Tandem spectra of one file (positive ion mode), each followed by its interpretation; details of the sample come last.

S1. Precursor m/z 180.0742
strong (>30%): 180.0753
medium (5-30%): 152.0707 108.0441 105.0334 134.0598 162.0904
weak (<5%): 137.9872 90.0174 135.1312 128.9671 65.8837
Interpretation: Tentative composition C6H11N3NaO2+. Another ion of the same compound would help confirm this. tR 6.4 min.

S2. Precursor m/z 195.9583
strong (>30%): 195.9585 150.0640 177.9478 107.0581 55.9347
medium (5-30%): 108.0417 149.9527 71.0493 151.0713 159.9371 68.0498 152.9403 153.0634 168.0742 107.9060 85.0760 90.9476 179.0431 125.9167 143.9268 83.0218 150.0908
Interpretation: Reads as inorganic or metal-containing ion. This scan alone may not settle the call. (p = 0.78). tR 6.1 min.

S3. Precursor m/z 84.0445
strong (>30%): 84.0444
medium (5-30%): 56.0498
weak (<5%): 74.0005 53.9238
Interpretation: C4H6NO+; most likely C4H5NO as [M+H]+. No structure assigned. This scan alone may not settle the call. (p = 0.85). tR 6.2 min.
Possible structures for C4H5NO [M+H]+ (probability): 3-methylideneazetidin-2-one, C=C1CNC1=O (0.07); allyl isocyanate, C=CCN=C=O (0.04); 3-ethenylaziridin-2-one, C=CC1NC1=O (0.03); not listed (0.86)
Fragment ions: 56.0498 C3H6N+; 84.0444 precursor

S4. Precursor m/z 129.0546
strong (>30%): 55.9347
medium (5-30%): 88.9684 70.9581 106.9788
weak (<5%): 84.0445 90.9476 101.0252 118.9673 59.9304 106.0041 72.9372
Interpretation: Tentative composition C6H9O3+. Much of the strong signal is not assigned to this ion. tR 6.3 min.

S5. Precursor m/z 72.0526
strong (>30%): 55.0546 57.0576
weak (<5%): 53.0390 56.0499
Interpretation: Tentative composition C4H7O+. What was isolated is the M+1 isotope of that ion. tR 6.2 min.

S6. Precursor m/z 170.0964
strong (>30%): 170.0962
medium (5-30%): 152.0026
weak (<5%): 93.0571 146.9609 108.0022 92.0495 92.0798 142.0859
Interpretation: Tentative composition C12H12N+. tR 6.5 min.

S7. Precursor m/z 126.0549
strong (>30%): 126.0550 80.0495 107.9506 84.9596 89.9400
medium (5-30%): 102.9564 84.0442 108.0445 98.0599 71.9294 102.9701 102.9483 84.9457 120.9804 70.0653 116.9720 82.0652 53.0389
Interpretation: Ion formula C6H8NO2+; adduct and structure open. tR 6.4 min.

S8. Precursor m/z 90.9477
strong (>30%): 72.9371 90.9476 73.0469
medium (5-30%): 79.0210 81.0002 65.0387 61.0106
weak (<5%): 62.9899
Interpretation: Precursor loses H2O to 72.9371. tR 6.3 min.

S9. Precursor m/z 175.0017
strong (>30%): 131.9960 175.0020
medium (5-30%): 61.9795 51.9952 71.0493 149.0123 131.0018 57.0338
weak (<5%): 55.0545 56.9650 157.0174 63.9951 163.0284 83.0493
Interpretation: Tentatively Hypoxanthine, Oc1ncnc2nc[nH]c12 (C5H4N4O, [M+K]+). Another ion of the same compound would help confirm this. (p = 0.52). tR 6.1 min.
Fragment ions: 51.9952 C3O+•; 131.9960 C4H3KN3+; 175.0020 precursor

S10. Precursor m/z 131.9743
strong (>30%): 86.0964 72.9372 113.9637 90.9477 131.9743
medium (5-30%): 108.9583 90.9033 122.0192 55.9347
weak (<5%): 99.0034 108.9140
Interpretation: Likely iron adduct ion: FeC2H6NO2+. (p = 0.97). tR 6.3 min.

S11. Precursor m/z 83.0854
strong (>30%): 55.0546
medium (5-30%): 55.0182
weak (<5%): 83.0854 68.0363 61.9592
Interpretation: C6H11+; most likely C6H12O as [M+H-H2O]+. No structure assigned. This scan alone may not settle the call. (p = 0.82). tR 6.6 min.
Possible structures for C6H12O [M+H-H2O]+ (probability): 3-Hexen-1-ol, CCC=CCCO (0.19); 1-hexen-3-ol, C=CC(O)CCC (0.08); Cyclohexanol, OC1CCCCC1 (0.05); 3-Methyl-1-penten-3-ol, C=CC(C)(O)CC (0.03); not listed (0.65)
Fragment ions: 55.0546 C4H7+; 83.0854 precursor

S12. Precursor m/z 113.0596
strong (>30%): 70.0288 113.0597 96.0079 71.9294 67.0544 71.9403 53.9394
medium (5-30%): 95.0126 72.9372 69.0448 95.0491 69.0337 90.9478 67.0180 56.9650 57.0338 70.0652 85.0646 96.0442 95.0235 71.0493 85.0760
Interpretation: Precursor loses H2O to 95.0491, CO to 85.0646, CH2O2 to 67.0544, C2H6O to 67.0180. Small ions: 95.0491 C6H7O+, 85.0646 C5H9O+, 71.0493 C4H7O+, 70.0288 C3H4NO+, 69.0448 C3H5N2+, 69.0337 C4H5O+, 67.0544 C5H7+, 67.0180 C4H3O+, 57.0338 C3H5O+. tR 6.4 min.

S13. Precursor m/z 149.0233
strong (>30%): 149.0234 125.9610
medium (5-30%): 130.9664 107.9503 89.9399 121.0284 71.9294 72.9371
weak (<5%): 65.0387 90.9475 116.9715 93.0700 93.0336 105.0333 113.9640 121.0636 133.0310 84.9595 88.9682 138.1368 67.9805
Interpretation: Reads as inorganic or metal-containing ion. (p = 0.80). tR 6.5 min.

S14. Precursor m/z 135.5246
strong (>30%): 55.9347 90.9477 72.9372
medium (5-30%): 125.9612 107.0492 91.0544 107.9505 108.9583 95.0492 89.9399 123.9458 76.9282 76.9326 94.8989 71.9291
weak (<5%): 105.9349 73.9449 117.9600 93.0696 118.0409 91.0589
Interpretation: Reads as inorganic or metal-containing ion. (p = 0.80). tR 6.3 min.

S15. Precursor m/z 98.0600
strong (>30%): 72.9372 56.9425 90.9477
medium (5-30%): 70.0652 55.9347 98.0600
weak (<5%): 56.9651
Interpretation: Ion formula C5H8NO+; adduct and structure open. Much of the strong signal is not assigned to this ion. tR 6.4 min.

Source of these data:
Species: Homo sapiens
Sample metadata: material: serum (reference material SRM 909c); method: LC-MS/MS positive, data-dependent MS2 setting IE1
Dataset: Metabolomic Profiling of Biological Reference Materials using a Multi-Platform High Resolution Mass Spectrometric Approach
Tags: Metabolomics, Biofluid
